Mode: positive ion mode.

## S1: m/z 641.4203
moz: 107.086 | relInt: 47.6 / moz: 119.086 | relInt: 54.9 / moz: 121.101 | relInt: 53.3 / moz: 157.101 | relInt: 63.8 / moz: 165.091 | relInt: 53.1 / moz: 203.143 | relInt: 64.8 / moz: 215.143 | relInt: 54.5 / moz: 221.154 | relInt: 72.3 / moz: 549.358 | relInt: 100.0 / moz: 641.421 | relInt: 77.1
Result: Peaks explained: 549.358 C35H49O5+, 221.154 C14H21O2+, 203.143 C14H19O+. Ion formula C42H57O5+; adduct and structure open. (p = 0.95). Observed at 625 s.
Chance of each structure for C42H58O6 [M+H-H2O]+: Fucoxanthin, CC(=O)OC1CC(C)(C)C(=C=CC(C)=CC=CC(C)=CC=CC=C(C)C=CC=C(C)C(=O)CC23OC2(C)CC(O)CC3(C)C)C(C)(O)C1 0.23; something else 0.77

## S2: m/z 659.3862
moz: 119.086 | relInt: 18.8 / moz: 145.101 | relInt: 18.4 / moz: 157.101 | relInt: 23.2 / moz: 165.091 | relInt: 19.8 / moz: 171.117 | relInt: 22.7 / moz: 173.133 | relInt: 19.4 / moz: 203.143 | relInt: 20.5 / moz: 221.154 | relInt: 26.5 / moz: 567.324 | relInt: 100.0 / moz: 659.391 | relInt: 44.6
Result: Ranked ion formulas (unconfirmed): C41H56O5P+ (score 0.13, explains 100%); C31H55N4O11+ (score 0.10, explains 100%). Small ions: 173.133 C13H17+, 171.117 C13H15+, 165.091 C10H13O2+, 157.101 C12H13+, 119.086 C9H11+. Observed at 628 s.

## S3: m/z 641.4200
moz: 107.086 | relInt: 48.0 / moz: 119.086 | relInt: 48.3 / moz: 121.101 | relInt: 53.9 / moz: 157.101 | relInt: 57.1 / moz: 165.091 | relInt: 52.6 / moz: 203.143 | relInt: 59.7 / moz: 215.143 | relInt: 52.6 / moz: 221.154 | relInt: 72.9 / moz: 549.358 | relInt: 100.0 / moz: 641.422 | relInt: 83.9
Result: Assigned ions: 549.358 C35H49O5+, 221.154 C14H21O2+, 203.143 C14H19O+, 157.101 C12H13+. Ion formula C42H57O5+; adduct and structure open. (p = 0.95). Observed at 630 s.
Chance of each structure for C42H58O6 [M+H-H2O]+: Fucoxanthin, CC(=O)OC1CC(C)(C)C(=C=CC(C)=CC=CC(C)=CC=CC=C(C)C=CC=C(C)C(=O)CC23OC2(C)CC(O)CC3(C)C)C(C)(O)C1 0.23; something else 0.77

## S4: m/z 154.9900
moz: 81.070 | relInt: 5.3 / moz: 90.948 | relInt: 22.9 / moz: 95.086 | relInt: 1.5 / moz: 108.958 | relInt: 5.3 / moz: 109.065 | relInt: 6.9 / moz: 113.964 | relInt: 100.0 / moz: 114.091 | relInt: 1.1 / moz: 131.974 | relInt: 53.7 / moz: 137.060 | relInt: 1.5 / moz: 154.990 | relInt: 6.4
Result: Likely iron adduct ion: FeC4H7N2O+. (p = 0.92). Observed at 630 s.

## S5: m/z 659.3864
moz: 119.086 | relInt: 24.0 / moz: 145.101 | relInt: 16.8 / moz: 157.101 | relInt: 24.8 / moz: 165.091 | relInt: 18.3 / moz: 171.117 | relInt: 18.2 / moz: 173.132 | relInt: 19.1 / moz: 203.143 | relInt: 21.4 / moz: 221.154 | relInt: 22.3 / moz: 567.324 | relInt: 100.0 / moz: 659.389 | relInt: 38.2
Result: Ranked ion formulas (unconfirmed): C41H56O5P+ (score 0.10, explains 100%); C31H55N4O11+ (score 0.09, explains 100%). Small ions: 173.132 C13H17+, 171.117 C13H15+, 157.101 C12H13+, 145.101 C11H13+, 119.086 C9H11+. Observed at 634 s.

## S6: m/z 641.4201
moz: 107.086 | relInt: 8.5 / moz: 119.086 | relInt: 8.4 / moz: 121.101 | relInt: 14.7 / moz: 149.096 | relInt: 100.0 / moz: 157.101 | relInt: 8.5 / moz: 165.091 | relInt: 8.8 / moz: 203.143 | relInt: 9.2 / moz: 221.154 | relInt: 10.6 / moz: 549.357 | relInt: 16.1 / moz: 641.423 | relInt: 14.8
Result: Fragments: 549.357 C35H49O5+, 221.154 C14H21O2+, 203.143 C14H19O+, 165.091 C10H13O2+, 149.096 C10H13O+, 121.101 C9H13+. Ion formula C42H57O5+; adduct and structure open. (p = 0.95). Observed at 635 s.
Chance of each structure for C42H58O6 [M+H-H2O]+: Fucoxanthin, CC(=O)OC1CC(C)(C)C(=C=CC(C)=CC=CC(C)=CC=CC=C(C)C=CC=C(C)C(=O)CC23OC2(C)CC(O)CC3(C)C)C(C)(O)C1 0.23; something else 0.77

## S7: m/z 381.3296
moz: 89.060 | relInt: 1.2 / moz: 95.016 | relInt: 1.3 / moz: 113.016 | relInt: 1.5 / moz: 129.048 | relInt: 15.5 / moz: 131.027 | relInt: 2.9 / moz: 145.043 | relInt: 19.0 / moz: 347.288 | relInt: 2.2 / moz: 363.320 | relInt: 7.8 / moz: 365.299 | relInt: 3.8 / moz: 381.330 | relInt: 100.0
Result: Mass differences fit H2O to 363.320. Small ions: 89.060 C4H9O2+. Observed at 637 s.

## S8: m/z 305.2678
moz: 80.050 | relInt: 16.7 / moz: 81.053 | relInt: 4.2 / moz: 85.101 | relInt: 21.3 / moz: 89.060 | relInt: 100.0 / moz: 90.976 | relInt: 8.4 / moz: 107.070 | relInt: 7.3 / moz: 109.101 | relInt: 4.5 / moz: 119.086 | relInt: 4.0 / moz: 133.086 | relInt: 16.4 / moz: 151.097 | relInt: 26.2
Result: Main product ions: 151.097 C6H15O4+, 85.101 C6H13+. C17H37O4+; most likely C17H36O4 as [M+H]+. No structure assigned. (p = 0.83). Observed at 640 s.
Chance of each structure for C17H36O4 [M+H]+: 2-[2-(2-undecoxyethoxy)ethoxy]ethanol, CCCCCCCCCCCOCCOCCOCCO 0.46; something else 0.54

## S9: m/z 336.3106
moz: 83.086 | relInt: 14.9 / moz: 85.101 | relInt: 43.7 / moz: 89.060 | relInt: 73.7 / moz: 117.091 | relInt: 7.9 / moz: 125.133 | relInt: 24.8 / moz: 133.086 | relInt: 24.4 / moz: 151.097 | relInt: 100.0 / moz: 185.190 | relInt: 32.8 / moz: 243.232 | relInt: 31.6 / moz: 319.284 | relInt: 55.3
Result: Assigned ions: 319.284 C18H39O4+, 151.097 C6H15O4+, 85.101 C6H13+. Tentatively Triethylene Glycol Monododecyl Ether, CCCCCCCCCCCCOCCOCCOCCO or a related isomer (C18H38O4, [M+NH4]+). Class: Organooxygen compounds. (p = 0.70). Observed at 642 s.
Chance of each structure for C18H38O4 [M+NH4]+: Triethylene Glycol Monododecyl Ether, CCCCCCCCCCCCOCCOCCOCCO 0.70; 2-[2-[2-(10-methylundecoxy)ethoxy]ethoxy]ethanol, CC(C)CCCCCCCCCOCCOCCOCCO 0.06; 2-[2-[2-(3-methylundecoxy)ethoxy]ethoxy]ethanol, CCCCCCCCC(C)CCOCCOCCOCCO 0.05; 2-[2-[2-(9-methylundecoxy)ethoxy]ethoxy]ethanol, CCC(C)CCCCCCCCOCCOCCOCCO 0.04; 2-[2-[2-(5-methylundecoxy)ethoxy]ethoxy]ethanol, CCCCCCC(C)CCCCOCCOCCOCCO 0.03; something else 0.12

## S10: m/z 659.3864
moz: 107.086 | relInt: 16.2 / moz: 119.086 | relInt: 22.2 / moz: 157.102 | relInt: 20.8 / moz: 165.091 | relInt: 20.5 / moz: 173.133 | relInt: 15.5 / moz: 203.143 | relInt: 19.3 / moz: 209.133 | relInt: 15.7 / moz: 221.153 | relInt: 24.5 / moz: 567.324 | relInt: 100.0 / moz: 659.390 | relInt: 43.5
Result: Ranked ion formulas (unconfirmed): C41H56O5P+ (score 0.12, explains 100%); C31H55N4O11+ (score 0.10, explains 100%). Small ions: 173.133 C13H17+, 157.102 C12H13+, 119.086 C9H11+, 107.086 C8H11+. Observed at 644 s.

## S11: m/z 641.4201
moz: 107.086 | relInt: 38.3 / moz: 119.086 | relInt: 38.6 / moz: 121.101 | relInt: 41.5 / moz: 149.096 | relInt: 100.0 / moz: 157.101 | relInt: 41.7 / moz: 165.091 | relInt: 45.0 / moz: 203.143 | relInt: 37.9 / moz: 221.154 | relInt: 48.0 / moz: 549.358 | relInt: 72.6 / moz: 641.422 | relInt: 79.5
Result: Fragment formulas: 549.358 C35H49O5+, 221.154 C14H21O2+, 165.091 C10H13O2+, 149.096 C10H13O+. Ion formula C42H57O5+; adduct and structure open. (p = 0.95). Observed at 646 s.
Chance of each structure for C42H58O6 [M+H-H2O]+: Fucoxanthin, CC(=O)OC1CC(C)(C)C(=C=CC(C)=CC=CC(C)=CC=CC=C(C)C=CC=C(C)C(=O)CC23OC2(C)CC(O)CC3(C)C)C(C)(O)C1 0.23; something else 0.77

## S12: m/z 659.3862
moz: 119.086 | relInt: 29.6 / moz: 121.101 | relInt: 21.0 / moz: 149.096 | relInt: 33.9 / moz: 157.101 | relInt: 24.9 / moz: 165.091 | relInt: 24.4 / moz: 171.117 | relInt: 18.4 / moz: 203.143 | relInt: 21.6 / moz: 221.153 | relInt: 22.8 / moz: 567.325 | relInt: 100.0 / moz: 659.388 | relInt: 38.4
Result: Ranked ion formulas (unconfirmed): C41H56O5P+ (score 0.13, explains 100%); C31H55N4O11+ (score 0.10, explains 100%). Small ions: 171.117 C13H15+, 157.101 C12H13+, 149.096 C10H13O+, 121.101 C9H13+, 119.086 C9H11+. Observed at 650 s.

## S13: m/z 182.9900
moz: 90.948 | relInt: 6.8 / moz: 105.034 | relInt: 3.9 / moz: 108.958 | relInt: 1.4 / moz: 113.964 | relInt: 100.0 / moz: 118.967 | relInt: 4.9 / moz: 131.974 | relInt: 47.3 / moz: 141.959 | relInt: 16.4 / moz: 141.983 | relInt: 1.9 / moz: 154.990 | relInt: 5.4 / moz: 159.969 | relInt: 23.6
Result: Likely inorganic or metal-containing ion. (p = 0.80). Observed at 651 s.

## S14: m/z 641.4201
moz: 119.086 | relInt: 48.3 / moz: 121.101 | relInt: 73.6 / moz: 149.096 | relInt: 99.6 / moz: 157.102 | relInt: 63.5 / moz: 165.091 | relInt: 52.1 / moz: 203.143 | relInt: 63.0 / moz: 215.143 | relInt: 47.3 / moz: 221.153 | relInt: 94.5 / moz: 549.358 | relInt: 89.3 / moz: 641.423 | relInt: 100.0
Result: Fragments: 221.153 C14H21O2+, 149.096 C10H13O+. Ion formula C42H57O5+; adduct and structure open. (p = 0.95). Observed at 652 s.
Chance of each structure for C42H58O6 [M+H-H2O]+: Fucoxanthin, CC(=O)OC1CC(C)(C)C(=C=CC(C)=CC=CC(C)=CC=CC=C(C)C=CC=C(C)C(=O)CC23OC2(C)CC(O)CC3(C)C)C(C)(O)C1 0.23; something else 0.77

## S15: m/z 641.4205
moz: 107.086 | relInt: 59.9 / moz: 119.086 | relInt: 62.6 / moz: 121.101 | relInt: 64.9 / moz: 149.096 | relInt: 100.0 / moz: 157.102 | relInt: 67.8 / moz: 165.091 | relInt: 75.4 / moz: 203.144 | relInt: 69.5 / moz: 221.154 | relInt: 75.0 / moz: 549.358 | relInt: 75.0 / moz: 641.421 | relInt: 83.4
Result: Ion formula C42H57O5+; adduct and structure open. (p = 0.95). Observed at 657 s.
Chance of each structure for C42H58O6 [M+H-H2O]+: Fucoxanthin, CC(=O)OC1CC(C)(C)C(=C=CC(C)=CC=CC(C)=CC=CC=C(C)C=CC=C(C)C(=O)CC23OC2(C)CC(O)CC3(C)C)C(C)(O)C1 0.23; something else 0.77

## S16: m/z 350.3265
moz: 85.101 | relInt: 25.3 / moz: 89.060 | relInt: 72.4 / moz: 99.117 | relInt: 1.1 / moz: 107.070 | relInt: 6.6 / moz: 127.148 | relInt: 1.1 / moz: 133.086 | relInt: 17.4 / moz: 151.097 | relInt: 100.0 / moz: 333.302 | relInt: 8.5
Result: Tentatively 2-[2-(2-tridecoxyethoxy)ethoxy]ethanol, CCCCCCCCCCCCCOCCOCCOCCO or a related isomer (C19H40O4, [M+NH4]+). (p = 0.57). Observed at 657 s.
Chance of each structure for C19H40O4 [M+NH4]+: 2-[2-(2-tridecoxyethoxy)ethoxy]ethanol, CCCCCCCCCCCCCOCCOCCOCCO 0.57; something else 0.43

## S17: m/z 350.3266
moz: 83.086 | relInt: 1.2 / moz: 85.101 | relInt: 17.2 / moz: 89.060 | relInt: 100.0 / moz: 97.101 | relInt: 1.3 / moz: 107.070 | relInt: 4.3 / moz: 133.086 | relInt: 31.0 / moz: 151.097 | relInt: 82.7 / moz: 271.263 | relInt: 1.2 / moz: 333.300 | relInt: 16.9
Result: Fragment formulas: 333.300 C19H41O4+, 151.097 C6H15O4+, 107.070 C4H11O3+, 85.101 C6H13+. Tentatively 2-[2-(2-tridecoxyethoxy)ethoxy]ethanol, CCCCCCCCCCCCCOCCOCCOCCO or a related isomer (C19H40O4, [M+NH4]+). Class: Organooxygen compounds. (p = 0.56). Observed at 668 s.
Chance of each structure for C19H40O4 [M+NH4]+: 2-[2-(2-tridecoxyethoxy)ethoxy]ethanol, CCCCCCCCCCCCCOCCOCCOCCO 0.56; 2-[2-[2-(11-methyldodecoxy)ethoxy]ethoxy]ethanol, CC(C)CCCCCCCCCCOCCOCCOCCO 0.07; something else 0.37

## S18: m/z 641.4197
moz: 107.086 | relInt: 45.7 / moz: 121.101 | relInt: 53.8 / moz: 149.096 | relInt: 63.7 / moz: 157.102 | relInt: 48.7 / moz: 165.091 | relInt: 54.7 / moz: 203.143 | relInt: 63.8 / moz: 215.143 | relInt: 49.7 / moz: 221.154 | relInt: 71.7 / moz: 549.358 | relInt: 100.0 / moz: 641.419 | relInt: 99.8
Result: Main product ions: 549.358 C35H49O5+, 221.154 C14H21O2+, 203.143 C14H19O+, 149.096 C10H13O+. Ion formula C42H57O5+; adduct and structure open. Class: Prenol lipids. (p = 0.95). Observed at 771 s.
Chance of each structure for C42H58O6 [M+H-H2O]+: Fucoxanthin, CC(=O)OC1CC(C)(C)C(=C=CC(C)=CC=CC(C)=CC=CC=C(C)C=CC=C(C)C(=O)CC23OC2(C)CC(O)CC3(C)C)C(C)(O)C1 0.23; something else 0.77

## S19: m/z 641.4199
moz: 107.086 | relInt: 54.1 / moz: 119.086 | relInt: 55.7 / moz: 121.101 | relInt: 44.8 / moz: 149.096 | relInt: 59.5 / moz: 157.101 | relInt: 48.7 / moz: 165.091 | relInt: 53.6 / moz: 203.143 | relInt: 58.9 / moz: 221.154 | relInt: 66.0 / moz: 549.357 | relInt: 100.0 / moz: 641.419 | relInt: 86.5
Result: Fragment formulas: 549.357 C35H49O5+, 221.154 C14H21O2+, 149.096 C10H13O+. Ion formula C42H57O5+; adduct and structure open. Class: Prenol lipids. (p = 0.95). Observed at 776 s.
Chance of each structure for C42H58O6 [M+H-H2O]+: Fucoxanthin, CC(=O)OC1CC(C)(C)C(=C=CC(C)=CC=CC(C)=CC=CC=C(C)C=CC=C(C)C(=O)CC23OC2(C)CC(O)CC3(C)C)C(C)(O)C1 0.23; something else 0.77

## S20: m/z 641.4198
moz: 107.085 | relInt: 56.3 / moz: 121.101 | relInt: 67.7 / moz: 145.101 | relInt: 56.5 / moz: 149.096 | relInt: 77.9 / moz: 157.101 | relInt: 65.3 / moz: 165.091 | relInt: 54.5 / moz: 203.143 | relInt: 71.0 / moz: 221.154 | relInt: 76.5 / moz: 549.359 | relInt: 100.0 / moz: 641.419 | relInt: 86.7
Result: Assigned ions: 549.359 C35H49O5+, 221.154 C14H21O2+, 149.096 C10H13O+. Ion formula C42H57O5+; adduct and structure open. (p = 0.95). Observed at 781 s.
Chance of each structure for C42H58O6 [M+H-H2O]+: Fucoxanthin, CC(=O)OC1CC(C)(C)C(=C=CC(C)=CC=CC(C)=CC=CC=C(C)C=CC=C(C)C(=O)CC23OC2(C)CC(O)CC3(C)C)C(C)(O)C1 0.23; something else 0.77

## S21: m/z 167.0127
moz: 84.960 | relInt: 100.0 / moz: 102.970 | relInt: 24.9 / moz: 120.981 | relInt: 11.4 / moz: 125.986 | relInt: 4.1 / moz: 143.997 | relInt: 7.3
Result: Likely inorganic or metal-containing ion. (p = 0.80). Observed at 787 s.

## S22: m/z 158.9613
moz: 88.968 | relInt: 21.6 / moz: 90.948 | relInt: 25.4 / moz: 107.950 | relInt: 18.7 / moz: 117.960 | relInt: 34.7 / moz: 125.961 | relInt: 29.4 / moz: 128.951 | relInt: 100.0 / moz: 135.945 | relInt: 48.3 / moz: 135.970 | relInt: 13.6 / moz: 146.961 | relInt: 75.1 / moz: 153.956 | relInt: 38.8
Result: Likely inorganic or metal-containing ion. (p = 0.80). Observed at 788 s.

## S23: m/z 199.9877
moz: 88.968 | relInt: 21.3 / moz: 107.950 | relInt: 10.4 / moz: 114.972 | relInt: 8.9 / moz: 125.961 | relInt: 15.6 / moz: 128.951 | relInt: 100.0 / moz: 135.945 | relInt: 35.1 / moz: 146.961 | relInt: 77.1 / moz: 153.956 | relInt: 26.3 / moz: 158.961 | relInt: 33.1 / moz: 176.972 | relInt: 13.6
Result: Likely inorganic or metal-containing ion. (p = 0.80). Observed at 788 s.

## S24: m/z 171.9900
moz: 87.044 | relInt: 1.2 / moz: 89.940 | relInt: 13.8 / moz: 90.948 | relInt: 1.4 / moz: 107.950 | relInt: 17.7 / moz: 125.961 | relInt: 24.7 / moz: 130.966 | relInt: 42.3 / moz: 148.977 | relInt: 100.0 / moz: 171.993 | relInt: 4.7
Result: Likely inorganic or metal-containing ion. (p = 0.80). Observed at 792 s.

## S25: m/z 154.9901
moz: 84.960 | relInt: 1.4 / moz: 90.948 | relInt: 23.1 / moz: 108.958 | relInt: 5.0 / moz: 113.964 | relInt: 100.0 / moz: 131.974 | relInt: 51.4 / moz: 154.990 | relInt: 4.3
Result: Likely inorganic or metal-containing ion. (p = 0.80). Observed at 792 s.

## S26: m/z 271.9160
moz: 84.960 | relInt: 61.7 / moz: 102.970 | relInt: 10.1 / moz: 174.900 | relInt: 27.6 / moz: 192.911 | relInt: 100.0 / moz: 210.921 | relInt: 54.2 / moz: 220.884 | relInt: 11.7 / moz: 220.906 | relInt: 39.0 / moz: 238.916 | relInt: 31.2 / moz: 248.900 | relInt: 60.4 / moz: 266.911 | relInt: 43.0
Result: Likely inorganic or metal-containing ion. (p = 0.80). Observed at 793 s.

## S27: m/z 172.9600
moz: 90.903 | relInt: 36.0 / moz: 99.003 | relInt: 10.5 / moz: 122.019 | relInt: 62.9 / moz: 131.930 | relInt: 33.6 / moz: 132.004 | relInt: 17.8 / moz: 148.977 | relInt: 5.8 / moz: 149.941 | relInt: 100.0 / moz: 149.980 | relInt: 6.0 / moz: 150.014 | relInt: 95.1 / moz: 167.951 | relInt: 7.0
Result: Likely inorganic or metal-containing ion. (p = 0.80). Observed at 793 s.

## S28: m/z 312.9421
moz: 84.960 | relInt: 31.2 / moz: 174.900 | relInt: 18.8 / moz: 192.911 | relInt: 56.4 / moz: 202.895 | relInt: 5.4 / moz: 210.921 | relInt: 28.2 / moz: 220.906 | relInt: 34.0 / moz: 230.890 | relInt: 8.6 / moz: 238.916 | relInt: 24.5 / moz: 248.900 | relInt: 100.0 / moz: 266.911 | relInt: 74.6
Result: Likely inorganic or metal-containing ion. (p = 0.80). Observed at 793 s.

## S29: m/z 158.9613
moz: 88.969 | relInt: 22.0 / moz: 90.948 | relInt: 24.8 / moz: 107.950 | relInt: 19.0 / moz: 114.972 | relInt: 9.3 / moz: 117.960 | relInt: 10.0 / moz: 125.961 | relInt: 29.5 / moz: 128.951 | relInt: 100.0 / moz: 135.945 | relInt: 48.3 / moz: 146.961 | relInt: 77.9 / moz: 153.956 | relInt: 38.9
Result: Likely inorganic or metal-containing ion. (p = 0.80). Observed at 794 s.

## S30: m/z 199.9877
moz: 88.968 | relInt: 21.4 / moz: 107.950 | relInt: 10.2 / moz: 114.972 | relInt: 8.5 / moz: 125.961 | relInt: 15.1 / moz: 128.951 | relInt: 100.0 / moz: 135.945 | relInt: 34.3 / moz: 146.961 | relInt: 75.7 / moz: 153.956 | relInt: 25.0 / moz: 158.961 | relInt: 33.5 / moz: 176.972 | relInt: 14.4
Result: Likely inorganic or metal-containing ion. (p = 0.80). Observed at 794 s.

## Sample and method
Source given for the study: environmental samples
Instrument: Q Exactive
Method: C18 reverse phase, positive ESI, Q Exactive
Material: seawater dissolved organic matter
Extract: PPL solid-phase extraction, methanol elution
Latitude and longitude as deposited: 34.85 N, 121.56 W
Project: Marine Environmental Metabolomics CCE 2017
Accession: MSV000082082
